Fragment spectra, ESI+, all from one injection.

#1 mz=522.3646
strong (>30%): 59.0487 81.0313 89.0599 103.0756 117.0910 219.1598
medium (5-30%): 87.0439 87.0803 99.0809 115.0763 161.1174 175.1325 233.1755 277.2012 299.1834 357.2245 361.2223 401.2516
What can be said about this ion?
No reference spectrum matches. Formula: undetermined. Small ions: 115.0763 C6H11O2+, 89.0599 C4H9O2+, 87.0439 C4H7O2+, 59.0487 C3H7O+. Commonly read as 89.0599 (polyethylene glycol unit), though other structures fit. RT 39.3 min.

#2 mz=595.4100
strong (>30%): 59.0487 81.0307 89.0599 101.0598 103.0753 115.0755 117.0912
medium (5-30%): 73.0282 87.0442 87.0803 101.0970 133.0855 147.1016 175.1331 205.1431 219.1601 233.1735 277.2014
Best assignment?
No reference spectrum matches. Formula candidates: C30H59O11+ 0.59. If right, neutral C30H58O11, [M+H]+. Under C30H59O11+: peaks explained: 277.2014 C14H29O5+, 233.1735 C12H25O4+, 219.1601 C11H23O4+, 205.1431 C10H21O4+, 175.1331 C9H19O3+, 147.1016 C7H15O3+, 133.0855 C6H13O3+, 117.0912 C6H13O2+, 115.0755 C6H11O2+, 103.0753 C5H11O2+, 101.0970 C6H13O+, 101.0598 C5H9O2+, 89.0599 C4H9O2+, 87.0803 C5H11O+, 87.0442 C4H7O2+, 73.0282 C3H5O2+, 59.0487 C3H7O+. RT 39.3 min.

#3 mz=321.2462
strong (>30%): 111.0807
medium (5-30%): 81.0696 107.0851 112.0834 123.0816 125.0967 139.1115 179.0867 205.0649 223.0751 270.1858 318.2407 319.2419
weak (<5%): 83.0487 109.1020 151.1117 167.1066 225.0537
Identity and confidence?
Ion C20H33O3+, likely [M+H]+ of C20H32O3; structure open. RT 39.3 min.
Peaks:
  81.0696: C6H9+
  107.0851: C8H11+
  109.1020: C8H13+
  111.0807: C7H11O+
  123.0816: C8H11O+ (C12H22O2 lost)
  125.0967: C8H13O+ (C12H20O2 lost)
  139.1115: C9H15O+ (C11H18O2 lost)
  151.1117: C10H15O+ (C10H18O2 lost)
  167.1066: C10H15O2+ (C10H18O lost)

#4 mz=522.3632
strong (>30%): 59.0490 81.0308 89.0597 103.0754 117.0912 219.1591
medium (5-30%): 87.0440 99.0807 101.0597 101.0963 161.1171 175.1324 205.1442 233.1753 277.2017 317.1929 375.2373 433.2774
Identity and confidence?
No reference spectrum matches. Formula: undetermined. Small ions: 89.0597 C4H9O2+, 87.0440 C4H7O2+, 59.0490 C3H7O+. Commonly read as 89.0597 (polyethylene glycol unit), though other structures fit. RT 39.3 min.

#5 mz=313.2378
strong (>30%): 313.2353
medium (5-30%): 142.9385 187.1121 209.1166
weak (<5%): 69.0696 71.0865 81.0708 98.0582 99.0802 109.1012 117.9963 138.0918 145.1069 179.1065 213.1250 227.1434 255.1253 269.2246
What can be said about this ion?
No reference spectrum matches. Formula: undetermined. Small ions: 109.1012 C8H13+, 81.0708 C6H9+, 71.0865 C5H11+, 69.0696 C5H9+. RT 39.4 min.

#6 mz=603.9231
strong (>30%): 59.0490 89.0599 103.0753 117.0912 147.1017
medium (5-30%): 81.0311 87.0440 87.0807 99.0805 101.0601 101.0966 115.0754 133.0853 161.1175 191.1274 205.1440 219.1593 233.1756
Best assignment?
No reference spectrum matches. Formula: undetermined. Small ions: 89.0599 C4H9O2+, 87.0440 C4H7O2+, 59.0490 C3H7O+. Commonly read as 89.0599 (polyethylene glycol unit), though other structures fit. RT 39.4 min.

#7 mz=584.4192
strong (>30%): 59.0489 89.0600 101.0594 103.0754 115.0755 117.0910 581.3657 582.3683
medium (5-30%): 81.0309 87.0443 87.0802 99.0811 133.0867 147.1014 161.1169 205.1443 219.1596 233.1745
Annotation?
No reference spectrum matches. Formula candidates: C32H58NO8+ 0.20. Small ions: 133.0867 C6H13O3+, 99.0811 C6H11O+, 89.0600 C4H9O2+, 87.0443 C4H7O2+, 59.0489 C3H7O+. Commonly read as 133.0867 (polyethylene glycol unit), 89.0600 (polyethylene glycol unit), though other structures fit. RT 39.4 min.

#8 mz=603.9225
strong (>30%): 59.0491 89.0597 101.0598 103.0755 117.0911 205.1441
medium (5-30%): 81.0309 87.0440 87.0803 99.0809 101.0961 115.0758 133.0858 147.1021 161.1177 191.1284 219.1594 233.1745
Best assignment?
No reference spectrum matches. Formula: undetermined. Small ions: 89.0597 C4H9O2+, 87.0440 C4H7O2+, 59.0491 C3H7O+. Commonly read as 89.0597 (polyethylene glycol unit), though other structures fit. RT 39.5 min.

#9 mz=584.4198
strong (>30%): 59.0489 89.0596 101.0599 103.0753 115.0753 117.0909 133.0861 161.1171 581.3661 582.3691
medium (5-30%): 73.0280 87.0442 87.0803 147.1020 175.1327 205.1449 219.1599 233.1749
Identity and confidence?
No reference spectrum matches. Formula candidates: C32H58NO8+ 0.28. Small ions: 89.0596 C4H9O2+, 87.0442 C4H7O2+, 73.0280 C3H5O2+, 59.0489 C3H7O+. Commonly read as 89.0596 (polyethylene glycol unit), though other structures fit. RT 39.5 min.

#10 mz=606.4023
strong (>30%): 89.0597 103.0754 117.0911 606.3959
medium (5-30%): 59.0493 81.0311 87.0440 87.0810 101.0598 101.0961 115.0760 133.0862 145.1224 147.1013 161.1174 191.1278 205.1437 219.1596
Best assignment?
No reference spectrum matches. Formula: undetermined. Small ions: 115.0760 C6H11O2+, 89.0597 C4H9O2+, 87.0810 C5H11O+, 87.0440 C4H7O2+, 59.0493 C3H7O+. Commonly read as 89.0597 (polyethylene glycol unit), though other structures fit. RT 39.5 min.

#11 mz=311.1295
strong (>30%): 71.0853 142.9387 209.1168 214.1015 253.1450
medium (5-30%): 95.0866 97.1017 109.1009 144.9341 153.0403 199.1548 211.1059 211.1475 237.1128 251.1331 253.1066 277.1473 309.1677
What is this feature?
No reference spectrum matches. Formula: undetermined. Small ions: 109.1009 C8H13+, 97.1017 C7H13+, 95.0866 C7H11+, 71.0853 C5H11+. RT 39.5 min.

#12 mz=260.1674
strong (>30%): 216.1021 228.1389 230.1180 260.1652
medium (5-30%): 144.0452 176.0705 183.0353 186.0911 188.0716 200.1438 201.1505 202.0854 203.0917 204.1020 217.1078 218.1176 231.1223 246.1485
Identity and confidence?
Ion C16H22NO2+, likely [M+H]+ of C16H21NO2; structure open. RT 39.5 min.
Peaks:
  144.0452: C9H6NO+ (C7H16O lost)
  176.0705: C10H10NO2+ (C6H12 lost)
  186.0911: C12H12NO+ (C4H10O lost)
  188.0716: C11H10NO2+ (C5H12 lost)
  200.1438: C14H18N+ (C2H4O2 lost)
  201.1505: C14H19N+•
  202.0854: C12H12NO2+ (C4H10 lost)
  204.1020: C12H14NO2+ (C4H8 lost)
  216.1021: C13H14NO2+ (C3H8 lost)
  218.1176: C13H16NO2+ (C3H6 lost)
  228.1389: C15H18NO+ (CH4O lost)
  230.1180: C14H16NO2+ (C2H6 lost)
  246.1485: C15H20NO2+ (CH2 lost)
  260.1652: precursor

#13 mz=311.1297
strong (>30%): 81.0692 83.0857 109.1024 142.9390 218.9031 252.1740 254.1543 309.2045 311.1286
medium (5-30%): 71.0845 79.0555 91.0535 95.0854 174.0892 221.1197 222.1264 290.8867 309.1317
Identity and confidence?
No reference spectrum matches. Formula: undetermined. Small ions: 95.0854 C7H11+, 83.0857 C6H11+, 71.0845 C5H11+. RT 39.5 min.

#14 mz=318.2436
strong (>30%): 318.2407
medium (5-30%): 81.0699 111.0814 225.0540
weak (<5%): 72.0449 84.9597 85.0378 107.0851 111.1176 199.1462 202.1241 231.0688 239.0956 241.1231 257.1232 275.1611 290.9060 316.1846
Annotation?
The ion is C18H33NNaO2+. Another ion of the same compound would help confirm this. RT 39.6 min.

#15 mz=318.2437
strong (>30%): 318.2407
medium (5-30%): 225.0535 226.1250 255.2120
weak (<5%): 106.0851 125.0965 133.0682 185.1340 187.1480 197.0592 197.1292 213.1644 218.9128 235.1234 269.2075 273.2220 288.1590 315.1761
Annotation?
The ion is C18H33NNaO2+. Another ion of the same compound would help confirm this. RT 39.6 min.

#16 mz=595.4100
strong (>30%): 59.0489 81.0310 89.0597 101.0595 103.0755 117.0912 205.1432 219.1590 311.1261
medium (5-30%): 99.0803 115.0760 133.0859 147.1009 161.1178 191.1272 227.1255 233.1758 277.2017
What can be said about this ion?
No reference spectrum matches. Formula: undetermined. Small ions: 115.0760 C6H11O2+, 89.0597 C4H9O2+, 59.0489 C3H7O+. Commonly read as 89.0597 (polyethylene glycol unit), though other structures fit. RT 39.6 min.

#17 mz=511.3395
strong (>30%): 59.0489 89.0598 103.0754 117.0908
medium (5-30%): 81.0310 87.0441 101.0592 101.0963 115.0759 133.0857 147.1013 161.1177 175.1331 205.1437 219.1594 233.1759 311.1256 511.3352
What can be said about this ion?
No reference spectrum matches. Formula: undetermined. Small ions: 89.0598 C4H9O2+, 87.0441 C4H7O2+, 59.0489 C3H7O+. Commonly read as 89.0598 (polyethylene glycol unit), though other structures fit. RT 39.7 min.

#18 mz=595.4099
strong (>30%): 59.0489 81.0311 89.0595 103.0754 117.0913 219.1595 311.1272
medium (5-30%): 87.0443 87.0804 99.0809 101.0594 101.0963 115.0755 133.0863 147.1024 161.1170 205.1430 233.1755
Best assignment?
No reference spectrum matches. Formula candidates: C30H59O11+ 0.60. If right, neutral C30H58O11, [M+H]+. Under C30H59O11+: peaks explained: 233.1755 C12H25O4+, 219.1595 C11H23O4+, 205.1430 C10H21O4+, 161.1170 C8H17O3+, 147.1024 C7H15O3+, 133.0863 C6H13O3+, 117.0913 C6H13O2+, 115.0755 C6H11O2+, 103.0754 C5H11O2+, 101.0963 C6H13O+, 101.0594 C5H9O2+, 99.0809 C6H11O+, 89.0595 C4H9O2+, 87.0804 C5H11O+, 87.0443 C4H7O2+, 59.0489 C3H7O+. RT 39.7 min.

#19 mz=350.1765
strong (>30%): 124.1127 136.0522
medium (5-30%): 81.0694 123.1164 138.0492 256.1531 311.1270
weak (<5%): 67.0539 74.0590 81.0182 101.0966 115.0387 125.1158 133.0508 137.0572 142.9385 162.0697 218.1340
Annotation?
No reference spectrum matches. Formula: undetermined. Small ions: 124.1127 C8H14N+, 123.1164 C9H15+, 81.0694 C6H9+. RT 39.7 min.

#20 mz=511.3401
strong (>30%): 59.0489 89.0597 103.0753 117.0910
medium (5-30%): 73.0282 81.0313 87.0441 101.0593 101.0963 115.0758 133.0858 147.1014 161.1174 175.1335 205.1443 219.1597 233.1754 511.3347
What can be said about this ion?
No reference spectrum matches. Formula: undetermined. Small ions: 89.0597 C4H9O2+, 87.0441 C4H7O2+, 73.0282 C3H5O2+, 59.0489 C3H7O+. Commonly read as 89.0597 (polyethylene glycol unit), though other structures fit. RT 39.7 min.

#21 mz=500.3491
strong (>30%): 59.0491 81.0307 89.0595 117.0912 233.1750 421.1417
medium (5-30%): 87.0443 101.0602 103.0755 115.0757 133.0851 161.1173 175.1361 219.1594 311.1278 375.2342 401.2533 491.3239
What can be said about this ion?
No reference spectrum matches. Formula: undetermined. Small ions: 101.0602 C5H9O2+, 89.0595 C4H9O2+, 87.0443 C4H7O2+, 59.0491 C3H7O+. Commonly read as 89.0595 (polyethylene glycol unit), though other structures fit. RT 39.7 min.

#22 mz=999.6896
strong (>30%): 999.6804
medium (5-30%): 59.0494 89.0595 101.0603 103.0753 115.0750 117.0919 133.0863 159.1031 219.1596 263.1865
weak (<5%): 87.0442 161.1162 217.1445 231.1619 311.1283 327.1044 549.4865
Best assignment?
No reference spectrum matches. Formula: undetermined. Small ions: 117.0919 C6H13O2+, 101.0603 C5H9O2+, 89.0595 C4H9O2+, 87.0442 C4H7O2+, 59.0494 C3H7O+. Commonly read as 89.0595 (polyethylene glycol unit), though other structures fit. RT 39.7 min.

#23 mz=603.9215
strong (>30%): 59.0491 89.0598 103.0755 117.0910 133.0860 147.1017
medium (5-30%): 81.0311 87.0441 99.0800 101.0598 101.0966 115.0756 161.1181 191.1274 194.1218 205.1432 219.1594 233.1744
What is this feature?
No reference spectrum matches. Formula: undetermined. Small ions: 161.1181 C8H17O3+, 101.0966 C6H13O+, 89.0598 C4H9O2+, 87.0441 C4H7O2+, 59.0491 C3H7O+. Commonly read as 89.0598 (polyethylene glycol unit), though other structures fit. RT 39.8 min.

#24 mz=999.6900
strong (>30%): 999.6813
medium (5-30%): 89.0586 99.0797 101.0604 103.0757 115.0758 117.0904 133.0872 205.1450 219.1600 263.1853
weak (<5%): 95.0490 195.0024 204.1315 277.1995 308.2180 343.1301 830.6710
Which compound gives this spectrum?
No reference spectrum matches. Formula: undetermined. Small ions: 101.0604 C5H9O2+, 89.0586 C4H9O2+. Commonly read as 89.0586 (polyethylene glycol unit), though other structures fit. RT 39.8 min.

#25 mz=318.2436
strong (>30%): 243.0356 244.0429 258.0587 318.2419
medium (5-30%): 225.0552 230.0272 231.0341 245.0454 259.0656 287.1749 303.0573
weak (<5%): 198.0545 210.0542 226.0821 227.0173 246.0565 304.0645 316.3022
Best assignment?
The ion is C18H33NNaO2+. Another ion of the same compound would help confirm this. Some main peaks are unassigned, so the spectrum may be mixed. RT 39.8 min.

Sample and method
Organism: Nocardia
Acquired on: maXis
Preparation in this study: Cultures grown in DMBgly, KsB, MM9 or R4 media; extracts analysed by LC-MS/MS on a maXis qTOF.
Strain: IFM0406
Medium: MM9
Data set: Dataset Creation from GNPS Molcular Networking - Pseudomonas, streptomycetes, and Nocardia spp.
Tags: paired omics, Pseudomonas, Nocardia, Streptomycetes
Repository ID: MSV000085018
